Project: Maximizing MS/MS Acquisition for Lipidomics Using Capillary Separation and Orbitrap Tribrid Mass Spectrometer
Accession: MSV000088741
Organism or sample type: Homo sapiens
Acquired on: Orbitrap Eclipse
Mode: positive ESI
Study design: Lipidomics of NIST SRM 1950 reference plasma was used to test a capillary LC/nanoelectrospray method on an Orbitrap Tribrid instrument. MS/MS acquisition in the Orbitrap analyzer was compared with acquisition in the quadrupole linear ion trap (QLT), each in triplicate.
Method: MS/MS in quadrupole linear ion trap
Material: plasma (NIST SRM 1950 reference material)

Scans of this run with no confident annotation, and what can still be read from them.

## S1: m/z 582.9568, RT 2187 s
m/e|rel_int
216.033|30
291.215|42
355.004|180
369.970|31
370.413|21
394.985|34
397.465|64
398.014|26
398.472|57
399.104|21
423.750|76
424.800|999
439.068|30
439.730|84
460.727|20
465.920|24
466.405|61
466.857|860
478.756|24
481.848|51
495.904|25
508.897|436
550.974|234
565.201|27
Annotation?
Reads as inorganic or metal-containing ion.

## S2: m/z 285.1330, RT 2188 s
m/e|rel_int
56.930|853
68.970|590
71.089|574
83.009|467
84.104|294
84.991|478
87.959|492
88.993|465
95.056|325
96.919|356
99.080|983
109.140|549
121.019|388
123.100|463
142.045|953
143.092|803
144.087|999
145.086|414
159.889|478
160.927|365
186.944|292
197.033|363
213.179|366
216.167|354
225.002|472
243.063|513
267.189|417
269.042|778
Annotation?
Formula: undetermined. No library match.

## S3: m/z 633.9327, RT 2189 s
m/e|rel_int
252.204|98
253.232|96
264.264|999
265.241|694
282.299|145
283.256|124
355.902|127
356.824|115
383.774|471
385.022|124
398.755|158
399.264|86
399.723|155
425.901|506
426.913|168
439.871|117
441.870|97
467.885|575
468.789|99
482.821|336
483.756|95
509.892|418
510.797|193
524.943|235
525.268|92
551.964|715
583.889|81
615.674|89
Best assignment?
Reads as inorganic or metal-containing ion.

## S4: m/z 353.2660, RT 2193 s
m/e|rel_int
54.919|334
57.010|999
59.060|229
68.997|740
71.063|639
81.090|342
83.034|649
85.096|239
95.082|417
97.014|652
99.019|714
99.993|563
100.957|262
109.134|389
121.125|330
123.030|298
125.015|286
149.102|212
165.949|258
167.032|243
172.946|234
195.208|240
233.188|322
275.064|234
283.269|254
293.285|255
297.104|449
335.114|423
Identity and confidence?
Formula: undetermined. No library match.

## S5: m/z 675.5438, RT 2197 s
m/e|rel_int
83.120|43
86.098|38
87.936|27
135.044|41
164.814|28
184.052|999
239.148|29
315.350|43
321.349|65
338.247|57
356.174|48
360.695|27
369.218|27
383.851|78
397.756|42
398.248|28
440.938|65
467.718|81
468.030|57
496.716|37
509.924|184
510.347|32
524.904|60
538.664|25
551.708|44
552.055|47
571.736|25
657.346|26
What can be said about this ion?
Tentative composition C37H76N2O6P+.
Annotated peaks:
  m/z 135.044 C8H7O2+
  m/z 338.247 C23H32NO+

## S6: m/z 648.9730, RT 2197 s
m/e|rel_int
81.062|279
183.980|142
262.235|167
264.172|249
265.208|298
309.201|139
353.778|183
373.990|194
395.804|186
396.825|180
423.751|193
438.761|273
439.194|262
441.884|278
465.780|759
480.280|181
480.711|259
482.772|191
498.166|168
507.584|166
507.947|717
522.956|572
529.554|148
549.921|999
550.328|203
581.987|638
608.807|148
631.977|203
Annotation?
Reads as inorganic or metal-containing ion.

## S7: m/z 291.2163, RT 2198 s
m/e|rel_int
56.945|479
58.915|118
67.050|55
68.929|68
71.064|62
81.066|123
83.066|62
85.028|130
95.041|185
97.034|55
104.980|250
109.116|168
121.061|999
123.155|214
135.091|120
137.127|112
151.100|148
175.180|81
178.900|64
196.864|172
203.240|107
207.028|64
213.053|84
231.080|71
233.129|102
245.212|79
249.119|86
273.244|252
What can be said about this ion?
Formula: undetermined. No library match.

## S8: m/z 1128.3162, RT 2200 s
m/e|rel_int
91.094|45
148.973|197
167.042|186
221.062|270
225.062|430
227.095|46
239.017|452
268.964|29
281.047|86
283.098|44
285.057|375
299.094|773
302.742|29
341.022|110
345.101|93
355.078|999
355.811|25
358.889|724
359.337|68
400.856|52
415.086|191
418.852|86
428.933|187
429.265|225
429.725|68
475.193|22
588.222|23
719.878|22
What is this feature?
Reads as siloxane background ion. This scan alone may not settle the call.

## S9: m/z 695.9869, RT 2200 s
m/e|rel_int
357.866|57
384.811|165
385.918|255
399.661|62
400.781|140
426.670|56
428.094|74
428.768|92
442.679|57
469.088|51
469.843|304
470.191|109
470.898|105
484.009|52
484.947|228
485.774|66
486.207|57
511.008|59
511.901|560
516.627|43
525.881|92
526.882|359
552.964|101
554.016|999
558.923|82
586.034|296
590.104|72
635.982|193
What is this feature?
Reads as inorganic or metal-containing ion.

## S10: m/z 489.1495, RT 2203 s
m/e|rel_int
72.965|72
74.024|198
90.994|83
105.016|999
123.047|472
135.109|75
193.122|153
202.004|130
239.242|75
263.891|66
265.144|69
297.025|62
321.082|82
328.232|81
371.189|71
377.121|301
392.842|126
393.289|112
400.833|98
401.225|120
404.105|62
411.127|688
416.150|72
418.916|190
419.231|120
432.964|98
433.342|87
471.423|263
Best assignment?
Formula: undetermined. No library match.

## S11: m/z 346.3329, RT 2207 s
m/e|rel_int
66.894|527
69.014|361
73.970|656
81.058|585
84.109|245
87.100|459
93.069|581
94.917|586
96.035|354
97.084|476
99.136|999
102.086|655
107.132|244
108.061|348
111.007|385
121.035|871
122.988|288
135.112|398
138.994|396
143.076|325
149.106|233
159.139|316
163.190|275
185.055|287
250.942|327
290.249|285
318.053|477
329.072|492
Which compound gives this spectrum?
Formula: undetermined. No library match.

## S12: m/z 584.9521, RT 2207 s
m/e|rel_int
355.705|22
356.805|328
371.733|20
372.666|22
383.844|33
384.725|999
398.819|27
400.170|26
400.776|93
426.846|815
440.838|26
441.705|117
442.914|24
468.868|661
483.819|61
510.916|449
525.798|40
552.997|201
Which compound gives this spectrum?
Reads as inorganic or metal-containing ion.

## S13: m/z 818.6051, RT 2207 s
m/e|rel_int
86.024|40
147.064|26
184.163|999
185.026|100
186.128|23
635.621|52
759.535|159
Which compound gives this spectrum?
Tentative composition C48H85NO7P+. This scan alone may not settle the call. Much of the strong signal is not assigned to this ion.

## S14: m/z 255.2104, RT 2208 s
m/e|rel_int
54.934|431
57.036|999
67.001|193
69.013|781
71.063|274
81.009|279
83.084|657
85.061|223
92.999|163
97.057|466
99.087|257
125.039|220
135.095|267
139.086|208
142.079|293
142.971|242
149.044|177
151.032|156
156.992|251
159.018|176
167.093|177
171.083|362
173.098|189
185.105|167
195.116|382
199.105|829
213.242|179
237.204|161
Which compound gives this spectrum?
Formula: undetermined. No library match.

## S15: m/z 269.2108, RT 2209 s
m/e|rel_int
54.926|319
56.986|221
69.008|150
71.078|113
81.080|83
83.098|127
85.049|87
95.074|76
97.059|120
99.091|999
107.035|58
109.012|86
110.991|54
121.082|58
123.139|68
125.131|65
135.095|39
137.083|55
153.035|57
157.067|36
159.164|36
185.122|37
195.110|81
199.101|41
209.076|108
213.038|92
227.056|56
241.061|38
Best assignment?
Tentative composition C16H29O3+. Another ion of the same compound would help confirm this. Much of the strong signal is not assigned to this ion.

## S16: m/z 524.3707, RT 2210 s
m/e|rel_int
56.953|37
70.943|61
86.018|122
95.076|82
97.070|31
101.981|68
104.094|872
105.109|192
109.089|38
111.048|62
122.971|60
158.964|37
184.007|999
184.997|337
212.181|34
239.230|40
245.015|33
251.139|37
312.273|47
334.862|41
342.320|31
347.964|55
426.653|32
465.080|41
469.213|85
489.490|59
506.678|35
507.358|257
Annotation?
Tentative composition C26H55NO7P+. Much of the strong signal is not assigned to this ion.

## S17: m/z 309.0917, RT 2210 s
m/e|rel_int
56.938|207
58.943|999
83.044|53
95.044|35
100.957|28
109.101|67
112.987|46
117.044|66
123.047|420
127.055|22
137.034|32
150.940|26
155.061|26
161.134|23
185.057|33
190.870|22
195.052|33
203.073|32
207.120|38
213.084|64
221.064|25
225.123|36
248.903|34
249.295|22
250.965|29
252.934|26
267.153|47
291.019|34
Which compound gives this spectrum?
Formula: undetermined. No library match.

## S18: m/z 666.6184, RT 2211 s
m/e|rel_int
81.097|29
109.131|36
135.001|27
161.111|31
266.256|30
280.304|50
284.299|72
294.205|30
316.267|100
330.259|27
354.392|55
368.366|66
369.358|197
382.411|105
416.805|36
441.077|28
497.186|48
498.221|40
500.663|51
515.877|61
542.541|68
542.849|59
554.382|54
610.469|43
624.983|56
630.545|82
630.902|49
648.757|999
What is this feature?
Tentative composition C45H80NO2+. Much of the strong signal is not assigned to this ion.

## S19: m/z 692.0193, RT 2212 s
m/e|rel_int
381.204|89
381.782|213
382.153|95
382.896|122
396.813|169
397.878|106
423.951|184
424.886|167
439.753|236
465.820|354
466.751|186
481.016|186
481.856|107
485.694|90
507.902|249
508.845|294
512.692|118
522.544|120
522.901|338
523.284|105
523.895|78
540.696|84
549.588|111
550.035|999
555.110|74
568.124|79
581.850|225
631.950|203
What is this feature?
Reads as inorganic or metal-containing ion.
